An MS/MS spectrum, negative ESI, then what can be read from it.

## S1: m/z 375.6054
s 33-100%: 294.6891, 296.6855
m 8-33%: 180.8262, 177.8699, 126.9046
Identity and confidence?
Reads as inorganic or metal-containing ion. RT 0.4 min.

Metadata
Organism or sample type: Asparagopsis taxiformis
Instrument: Bruker timsTOF
Run details: material: gametophyte thalli; sampling year: 2021; time: Winter; site: Bat galim; chromatography: Reversed phase; Phenomenex Kinetex C18 (50 x 2.1mm,1.7um); month: 12
Data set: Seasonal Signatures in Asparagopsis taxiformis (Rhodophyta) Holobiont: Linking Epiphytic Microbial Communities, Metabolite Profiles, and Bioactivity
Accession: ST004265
